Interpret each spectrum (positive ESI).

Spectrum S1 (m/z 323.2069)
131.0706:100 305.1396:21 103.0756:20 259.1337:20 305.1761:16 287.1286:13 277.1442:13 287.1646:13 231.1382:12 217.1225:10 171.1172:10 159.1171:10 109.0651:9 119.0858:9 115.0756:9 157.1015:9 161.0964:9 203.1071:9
Ion formula probably C15H31O7+. It comes off at 5.6 min.
Peak assignments: 103.0756 C5H11O2+; 109.0651 C7H9O+; 115.0756 C6H11O2+; 119.0858 C9H11+; 131.0706 C6H11O3+ (C9H20O4 lost); 157.1015 C12H13+ (C3H18O7 lost); 159.1171 C12H15+ (C3H16O7 lost); 161.0964 C11H13O+ (C4H18O6 lost); 171.1172 C13H15+ (C2H16O7 lost)

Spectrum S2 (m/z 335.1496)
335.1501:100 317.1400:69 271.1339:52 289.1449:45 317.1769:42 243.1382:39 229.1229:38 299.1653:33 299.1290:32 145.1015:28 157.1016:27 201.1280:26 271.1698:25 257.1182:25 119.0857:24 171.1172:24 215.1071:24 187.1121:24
Ion C18H23O6+, likely [M+H]+ of C18H22O6; structure open. It comes off at 5.5 min.
Peak assignments: 119.0857 C9H11+; 145.1015 C11H13+ (C7H10O6 lost); 157.1016 C12H13+ (C6H10O6 lost); 171.1172 C13H15+ (C5H8O6 lost); 187.1121 C13H15O+ (C5H8O5 lost); 201.1280 C14H17O+ (C4H6O5 lost); 215.1071 C14H15O2+ (C4H8O4 lost); 229.1229 C15H17O2+ (C3H6O4 lost); 243.1382 C16H19O2+ (C2H4O4 lost); 257.1182 C16H17O3+ (C2H6O3 lost); 271.1339 C17H19O3+ (CH2O2 + H2O lost); 289.1449 C17H21O4+ (CH2O2 lost); 299.1290 C18H19O4+ (2 H2O lost); 317.1400 C18H21O5+ (H2O lost); 335.1501 precursor

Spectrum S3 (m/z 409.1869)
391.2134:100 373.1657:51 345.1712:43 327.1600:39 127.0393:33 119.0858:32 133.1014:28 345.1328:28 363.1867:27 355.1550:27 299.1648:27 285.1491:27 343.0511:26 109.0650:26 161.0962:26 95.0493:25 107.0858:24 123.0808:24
Ion C21H29O8+, likely [M+H]+ of C21H28O8; structure open. Class: Prenol lipids. A better scan would help confirm this. It comes off at 5.7 min.
Peak assignments: 95.0493 C6H7O+; 107.0858 C8H11+; 109.0650 C7H9O+; 119.0858 C9H11+; 123.0808 C8H11O+; 127.0393 C6H7O3+; 133.1014 C10H13+; 161.0962 C11H13O+; 285.1491 C18H21O3+ (C3H8O5 lost); 299.1648 C19H23O3+ (C2H6O5 lost); 327.1600 C20H23O4+ (CH6O4 lost); 345.1328 C19H21O6+ (C2H8O2 lost); 345.1712 C20H25O5+ (CH2O2 + H2O lost); 355.1550 C21H23O5+ (3 H2O lost); 373.1657 C21H25O6+ (2 H2O lost)

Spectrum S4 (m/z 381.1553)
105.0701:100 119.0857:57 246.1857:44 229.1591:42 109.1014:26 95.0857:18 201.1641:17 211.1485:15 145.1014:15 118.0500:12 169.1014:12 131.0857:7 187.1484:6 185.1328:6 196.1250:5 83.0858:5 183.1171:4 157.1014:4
Ion C19H25O8+, likely [M+H]+ of C19H24O8; structure open. It comes off at 5.3 min.
Peak assignments: 83.0858 C6H11+; 95.0857 C7H11+; 105.0701 C8H9+; 109.1014 C8H13+; 119.0857 C9H11+; 131.0857 C10H11+; 145.1014 C11H13+; 169.1014 C13H13+; 183.1171 C14H15+ (C5H10O8 lost); 185.1328 C14H17+ (C5H8O8 lost); 187.1484 C14H19+ (C5H6O8 lost); 201.1641 C15H21+ (C4H4O8 lost); 211.1485 C16H19+ (C3H6O8 lost); 229.1591 C16H21O+ (C3H4O7 lost)

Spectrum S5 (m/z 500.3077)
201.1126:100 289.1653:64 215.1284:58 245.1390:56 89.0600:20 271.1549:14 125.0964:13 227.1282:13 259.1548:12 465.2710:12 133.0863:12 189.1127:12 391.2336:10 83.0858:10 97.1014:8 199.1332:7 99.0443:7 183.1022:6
Ion C22H46NO11+, likely [M+NH4]+ of C22H42O11; structure open. It comes off at 5.9 min.
Peak assignments: 83.0858 C6H11+; 89.0600 C4H9O2+; 97.1014 C7H13+; 99.0443 C5H7O2+; 125.0964 C8H13O+; 133.0863 C6H13O3+; 183.1022 C10H15O3+; 189.1127 C9H17O4+; 199.1332 C11H19O3+; 201.1126 C10H17O4+; 215.1284 C11H19O4+; 227.1282 C12H19O4+; 245.1390 C12H21O5+; 259.1548 C13H23O5+; 271.1549 C14H23O5+; 391.2336 C19H35O8+ (C3H11NO3 lost); 465.2710 C22H41O10+ (H2O + NH3 lost)

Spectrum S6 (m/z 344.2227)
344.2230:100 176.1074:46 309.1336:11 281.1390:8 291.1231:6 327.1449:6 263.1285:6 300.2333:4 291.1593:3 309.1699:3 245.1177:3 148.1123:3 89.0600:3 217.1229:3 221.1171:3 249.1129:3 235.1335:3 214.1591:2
Ion C21H30NO3+, likely [M+H]+ of C21H29NO3; structure open. It comes off at 5.4 min.
Peak assignments: 148.1123 C10H14N+ (C11H16O3 lost); 176.1074 C11H14NO+ (C10H16O2 lost); 214.1591 C15H20N+ (C6H10O3 lost); 217.1229 C14H17O2+ (C7H13NO lost); 221.1171 C13H17O3+ (C8H13N lost); 235.1335 C14H19O3+ (C7H11N lost); 245.1177 C15H17O3+ (C6H13N lost); 300.2333 C20H30NO+ (CO2 lost); 344.2230 precursor

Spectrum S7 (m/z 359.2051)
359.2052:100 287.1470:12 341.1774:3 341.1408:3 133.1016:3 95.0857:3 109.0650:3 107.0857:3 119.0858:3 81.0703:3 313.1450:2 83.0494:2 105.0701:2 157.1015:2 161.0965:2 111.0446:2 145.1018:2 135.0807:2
Ion C16H32NaO7+, likely [M+Na]+ of C16H32O7; structure open. This ion alone may not settle the call. It comes off at 5.9 min.
Peak assignments: 81.0703 C6H9+; 83.0494 C5H7O+; 95.0857 C7H11+; 105.0701 C8H9+; 107.0857 C8H11+; 109.0650 C7H9O+; 111.0446 C6H7O2+; 119.0858 C9H11+; 133.1016 C10H13+; 135.0807 C9H11O+; 145.1018 C11H13+; 157.1015 C12H13+; 161.0965 C11H13O+ (C5H19NaO6 lost); 287.1470 C12H24NaO6+ (C4H8O lost); 359.2052 precursor

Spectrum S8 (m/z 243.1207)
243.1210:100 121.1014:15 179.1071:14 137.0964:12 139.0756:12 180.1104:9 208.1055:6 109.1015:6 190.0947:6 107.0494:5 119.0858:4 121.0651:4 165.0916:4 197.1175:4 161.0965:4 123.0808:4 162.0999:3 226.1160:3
Ion C10H20NaO5+, likely [M+Na]+ of C10H20O5; structure open. This ion alone may not settle the call. It comes off at 5.5 min.
Peak assignments: 107.0494 C7H7O+ (C3H13NaO4 lost); 109.1015 C8H13+ (C2H7NaO5 lost); 119.0858 C9H11+ (CH9NaO5 lost); 121.0651 C8H9O+ (C2H11NaO4 lost); 121.1014 C9H13+ (CH7NaO5 lost); 123.0808 C8H11O+ (C2H9NaO4 lost); 137.0964 C9H13O+ (CH7NaO4 lost); 139.0756 C8H11O2+ (C2H9NaO3 lost); 165.0916 C10H13O2+ (H7NaO3 lost); 243.1210 precursor

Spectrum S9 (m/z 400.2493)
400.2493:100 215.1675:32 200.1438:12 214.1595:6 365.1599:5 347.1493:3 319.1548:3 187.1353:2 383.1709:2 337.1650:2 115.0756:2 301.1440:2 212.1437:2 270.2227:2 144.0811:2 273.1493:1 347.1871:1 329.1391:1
Ion formula probably C24H34NO4+. It comes off at 5.8 min.
Peak assignments: 115.0756 C6H11O2+; 144.0811 C10H10N+; 200.1438 C14H18N+; 212.1437 C15H18N+ (C9H16O4 lost); 214.1595 C15H20N+ (C9H14O4 lost); 215.1675 C15H21N+•; 270.2227 C19H28N+ (C5H6O4 lost); 273.1493 C17H21O3+ (C7H13NO lost); 301.1440 C18H21O4+ (C6H13N lost); 400.2493 precursor

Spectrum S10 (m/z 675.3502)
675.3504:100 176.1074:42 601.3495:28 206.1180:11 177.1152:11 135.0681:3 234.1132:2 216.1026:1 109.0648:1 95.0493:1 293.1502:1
Precursor loses C2H2O3 to 601.3495. Tentative formulas, best first: C35H51N2O11+ 0.25. It comes off at 5.8 min.

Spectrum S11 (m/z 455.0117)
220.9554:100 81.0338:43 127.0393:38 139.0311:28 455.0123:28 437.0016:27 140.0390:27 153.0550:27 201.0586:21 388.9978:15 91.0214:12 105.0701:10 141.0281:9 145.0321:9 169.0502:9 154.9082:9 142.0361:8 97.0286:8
Precursor loses H2O to 437.0016. By mass alone: 169.0502 C8H9O4+, 153.0550 C8H9O3+, 127.0393 C6H7O3+, 105.0701 C8H9+, 97.0286 C5H5O2+, 81.0338 C5H5O+. It comes off at 5.5 min.

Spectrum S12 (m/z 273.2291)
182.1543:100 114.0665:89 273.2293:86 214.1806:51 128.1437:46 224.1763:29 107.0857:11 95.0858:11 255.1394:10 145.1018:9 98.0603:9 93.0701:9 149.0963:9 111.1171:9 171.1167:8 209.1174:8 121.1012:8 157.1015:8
Ion C13H29N4O2+, likely [M+H]+ of C13H28N4O2; structure open. It comes off at 5.7 min.
Peak assignments: 93.0701 C7H9+ (C6H20N4O2 lost); 95.0858 C7H11+ (C6H18N4O2 lost); 98.0603 C5H8NO+ (C8H21N3O lost); 107.0857 C8H11+ (C5H18N4O2 lost); 111.1171 C8H15+ (C5H14N4O2 lost); 114.0665 C4H8N3O+ (C9H21NO lost); 121.1012 C9H13+ (C4H16N4O2 lost); 128.1437 C8H18N+ (C5H11N3O2 lost); 145.1018 C11H13+ (C2H16N4O2 lost); 149.0963 C10H13O+ (C3H16N4O lost); 182.1543 C11H20NO+ (C2H9N3O lost); 214.1806 C12H24NO2+ (CH5N3 lost); 224.1763 C12H22N3O+ (CH7NO lost); 273.2293 precursor

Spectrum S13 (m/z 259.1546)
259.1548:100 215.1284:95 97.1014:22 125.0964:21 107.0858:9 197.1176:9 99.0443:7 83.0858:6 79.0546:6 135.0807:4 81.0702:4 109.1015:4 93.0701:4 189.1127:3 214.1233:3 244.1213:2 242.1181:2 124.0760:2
[M+H]+ of C13H22O5; a weak lead is 1,4,7-trioxacyclohexadecane-8,16-dione, O=C1CCCCCCCC(=O)OCCOCCO1 or something close to it. It comes off at 5.8 min.
Peak assignments: 79.0546 C6H7+ (C7H16O5 lost); 81.0702 C6H9+ (C7H14O5 lost); 83.0858 C6H11+ (C7H12O5 lost); 97.1014 C7H13+ (C6H10O5 lost); 99.0443 C5H7O2+ (C8H16O3 lost); 107.0858 C8H11+ (C5H12O5 lost); 109.1015 C8H13+ (C5H10O5 lost); 125.0964 C8H13O+ (C5H10O4 lost); 135.0807 C9H11O+ (C4H12O4 lost); 197.1176 C11H17O3+ (C2H6O2 lost); 215.1284 C11H19O4+ (C2H4O lost); 259.1548 precursor
Possible structures (probability): 1,4,7-trioxacyclohexadecane-8,16-dione, O=C1CCCCCCCC(=O)OCCOCCO1 as [M+H]+ (39%); 9-[2-(2-hydroxyethoxy)ethoxy]-9-oxononanoic acid, O=C(O)CCCCCCCC(=O)OCCOCCO as [M+H-H2O]+ (5%); bis(2-hydroxyethyl) nonanedioate, O=C(CCCCCCCC(=O)OCCO)OCCO as [M+H-H2O]+ (4%); other (52%)

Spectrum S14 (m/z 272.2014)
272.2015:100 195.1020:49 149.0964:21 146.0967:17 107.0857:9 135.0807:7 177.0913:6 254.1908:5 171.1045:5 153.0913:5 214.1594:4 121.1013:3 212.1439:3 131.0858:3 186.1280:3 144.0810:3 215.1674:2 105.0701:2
Ion C18H26NO+, likely [M+H]+ of C18H25NO; structure open. It comes off at 5.8 min.

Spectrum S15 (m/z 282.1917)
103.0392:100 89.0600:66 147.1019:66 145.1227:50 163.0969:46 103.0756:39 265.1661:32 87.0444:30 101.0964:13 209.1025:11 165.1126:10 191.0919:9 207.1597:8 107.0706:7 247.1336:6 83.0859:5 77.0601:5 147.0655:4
Tentatively 2-[2-[2-(2-butoxyethoxy)ethoxy]ethoxy]acetic acid, CCCCOCCOCCOCCOCC(=O)O (C12H24O6, [M+NH4]+). Class: Carboxylic acids and derivatives. It comes off at 5.9 min.
Peak assignments: 77.0601 C3H9O2+; 83.0859 C6H11+ (C6H17NO6 lost); 87.0444 C4H7O2+ (C8H21NO4 lost); 89.0600 C4H9O2+ (C8H19NO4 lost); 101.0964 C6H13O+ (C6H15NO5 lost); 103.0392 C4H7O3+ (C8H21NO3 lost); 103.0756 C5H11O2+ (C7H17NO4 lost); 107.0706 C4H11O3+ (C8H17NO3 lost); 145.1227 C8H17O2+ (C4H11NO4 lost); 147.0655 C6H11O4+ (C6H17NO2 lost); 147.1019 C7H15O3+ (C5H13NO3 lost); 163.0969 C7H15O4+ (C5H13NO2 lost); 165.1126 C7H17O4+ (C5H11NO2 lost); 207.1597 C10H23O4+ (C2H5NO2 lost); 209.1025 C8H17O6+ (C4H11N lost)
Possible structures for C12H24O6 [M+NH4]+ (probability): 2-[2-[2-(2-butoxyethoxy)ethoxy]ethoxy]acetic acid, CCCCOCCOCCOCCOCC(=O)O (52%); other (48%)

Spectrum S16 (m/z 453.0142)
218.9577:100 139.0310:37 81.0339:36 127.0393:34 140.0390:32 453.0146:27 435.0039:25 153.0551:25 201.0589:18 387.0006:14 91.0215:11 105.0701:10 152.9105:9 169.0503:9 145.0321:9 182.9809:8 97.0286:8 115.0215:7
Precursor loses H2O to 435.0039. By mass alone: 153.0551 C8H9O3+, 127.0393 C6H7O3+, 105.0701 C8H9+, 97.0286 C5H5O2+, 81.0339 C5H5O+. It comes off at 5.5 min.

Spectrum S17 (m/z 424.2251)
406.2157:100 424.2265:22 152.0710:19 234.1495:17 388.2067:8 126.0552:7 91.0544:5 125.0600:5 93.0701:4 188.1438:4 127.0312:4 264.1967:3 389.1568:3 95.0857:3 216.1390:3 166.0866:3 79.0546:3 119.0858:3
Ion C23H35ClNO4+, likely [M+H]+ of C23H34ClNO4; structure open. It comes off at 5.8 min.
Peak assignments: 91.0544 C7H7+; 125.0600 C7H9O2+; 126.0552 C6H8NO2+; 152.0710 C8H10NO2+; 234.1495 C14H20NO2+ (C9H15ClO2 lost); 406.2157 C23H33ClNO3+ (H2O lost); 424.2265 precursor

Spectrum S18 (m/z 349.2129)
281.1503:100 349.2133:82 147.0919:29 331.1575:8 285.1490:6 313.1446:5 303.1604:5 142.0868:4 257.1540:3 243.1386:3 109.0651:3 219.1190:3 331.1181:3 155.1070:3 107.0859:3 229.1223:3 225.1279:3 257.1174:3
Ion formula probably C19H29N2O4+. It comes off at 5.4 min.
Peak assignments: 142.0868 C7H12NO2+; 147.0919 C9H11N2+; 281.1503 C14H21N2O4+ (C5H8 lost); 285.1490 C18H21O3+ (CH8N2O lost); 303.1604 C18H23O4+ (CH6N2 lost); 349.2133 precursor

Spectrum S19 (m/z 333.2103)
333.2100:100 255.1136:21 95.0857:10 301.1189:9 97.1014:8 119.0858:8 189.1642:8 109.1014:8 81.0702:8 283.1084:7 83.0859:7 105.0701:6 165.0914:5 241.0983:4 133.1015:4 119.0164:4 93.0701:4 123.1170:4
By mass alone: 133.1015 C10H13+, 123.1170 C9H15+, 119.0858 C9H11+, 109.1014 C8H13+, 105.0701 C8H9+, 97.1014 C7H13+, 95.0857 C7H11+, 93.0701 C7H9+, 83.0859 C6H11+, 81.0702 C6H9+. It comes off at 6.0 min.

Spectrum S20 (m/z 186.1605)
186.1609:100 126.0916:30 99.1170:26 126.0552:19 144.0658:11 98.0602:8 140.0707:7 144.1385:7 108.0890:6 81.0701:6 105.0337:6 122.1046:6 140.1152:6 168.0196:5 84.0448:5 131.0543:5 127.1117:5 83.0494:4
By mass alone: 144.1385 C8H18NO+, 127.1117 C8H15O+, 126.0916 C7H12NO+, 99.1170 C7H15+, 98.0602 C5H8NO+, 84.0448 C4H6NO+, 83.0494 C5H7O+, 81.0701 C6H9+. Commonly read as 84.0448 (glutamate or glutamine fragment), though other structures fit. It comes off at 5.7 min.

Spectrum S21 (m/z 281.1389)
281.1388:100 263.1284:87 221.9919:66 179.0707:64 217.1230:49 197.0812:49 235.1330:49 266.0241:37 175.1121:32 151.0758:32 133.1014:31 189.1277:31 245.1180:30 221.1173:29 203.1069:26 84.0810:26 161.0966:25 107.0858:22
Precursor loses H2O to 263.1284, 2 H2O to 245.1180, CH2O2 to 235.1330, CH2O2 + H2O to 217.1230. By mass alone: 151.0758 C9H11O2+, 133.1014 C10H13+, 107.0858 C8H11+, 84.0810 C5H10N+. Commonly read as 84.0810 (lysine or pipecolate immonium), though other structures fit. It comes off at 5.6 min.

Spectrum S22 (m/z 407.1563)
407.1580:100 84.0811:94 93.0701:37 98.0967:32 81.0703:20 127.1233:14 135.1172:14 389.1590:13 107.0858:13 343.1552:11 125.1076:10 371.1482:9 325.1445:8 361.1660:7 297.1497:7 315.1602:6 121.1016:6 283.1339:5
By mass alone: 135.1172 C10H15+, 127.1233 C7H15N2+, 125.1076 C7H13N2+, 121.1016 C9H13+, 107.0858 C8H11+, 98.0967 C6H12N+, 93.0701 C7H9+, 84.0811 C5H10N+, 81.0703 C6H9+. Commonly read as 84.0811 (lysine or pipecolate immonium), though other structures fit. It comes off at 5.4 min.

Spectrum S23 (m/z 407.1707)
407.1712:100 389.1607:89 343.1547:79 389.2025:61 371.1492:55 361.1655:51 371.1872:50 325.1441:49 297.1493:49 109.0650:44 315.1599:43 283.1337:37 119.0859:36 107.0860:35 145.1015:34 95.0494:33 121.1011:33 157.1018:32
Ion C21H27O8+, likely [M+H]+ of C21H26O8; structure open. It comes off at 5.7 min.
Peak assignments: 95.0494 C6H7O+; 107.0860 C8H11+; 109.0650 C7H9O+; 119.0859 C9H11+; 121.1011 C9H13+; 145.1015 C11H13+; 157.1018 C12H13+; 283.1337 C18H19O3+ (C3H8O5 lost); 297.1493 C19H21O3+ (C2H6O5 lost); 315.1599 C19H23O4+ (C2H4O4 lost); 325.1441 C20H21O4+ (CH6O4 lost); 343.1547 C20H23O5+ (CH2O2 + H2O lost); 361.1655 C20H25O6+ (CH2O2 lost); 371.1492 C21H23O6+ (2 H2O lost); 389.1607 C21H25O7+ (H2O lost); 407.1712 precursor

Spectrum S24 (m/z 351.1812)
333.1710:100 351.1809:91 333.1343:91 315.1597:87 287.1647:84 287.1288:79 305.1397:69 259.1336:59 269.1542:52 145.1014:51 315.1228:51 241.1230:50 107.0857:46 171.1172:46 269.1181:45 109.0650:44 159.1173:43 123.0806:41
Ion C19H27O6+, likely [M+H]+ of C19H26O6; structure open. It comes off at 5.6 min.
Peak assignments: 107.0857 C8H11+; 109.0650 C7H9O+; 123.0806 C8H11O+; 145.1014 C11H13+; 159.1173 C12H15+ (C7H12O6 lost); 171.1172 C13H15+ (C6H12O6 lost); 241.1230 C16H17O2+ (C3H10O4 lost); 259.1336 C16H19O3+ (C3H8O3 lost); 269.1181 C17H17O3+ (C2H10O3 lost); 269.1542 C18H21O2+ (CH6O4 lost); 287.1288 C17H19O4+ (C2H8O2 lost); 287.1647 C18H23O3+ (CH2O2 + H2O lost); 305.1397 C17H21O5+ (C2H6O lost); 315.1597 C19H23O4+ (2 H2O lost); 333.1710 C19H25O5+ (H2O lost); 351.1809 precursor

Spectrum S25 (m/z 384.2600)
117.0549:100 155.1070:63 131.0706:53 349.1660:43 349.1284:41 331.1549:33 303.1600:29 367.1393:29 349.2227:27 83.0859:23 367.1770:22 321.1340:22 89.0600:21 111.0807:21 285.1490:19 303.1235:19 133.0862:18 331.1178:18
Ion C17H38NO8+, likely [M+NH4]+ of C17H34O8; structure open. A better scan would help confirm this. It comes off at 5.4 min.
Peak assignments: 83.0859 C6H11+; 89.0600 C4H9O2+; 111.0807 C7H11O+; 117.0549 C5H9O3+; 131.0706 C6H11O3+; 133.0862 C6H13O3+; 155.1070 C9H15O2+; 349.2227 C17H33O7+ (H2O + NH3 lost)

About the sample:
Source given for the study: environmental samples
Mass spectrometer: Q Exactive
This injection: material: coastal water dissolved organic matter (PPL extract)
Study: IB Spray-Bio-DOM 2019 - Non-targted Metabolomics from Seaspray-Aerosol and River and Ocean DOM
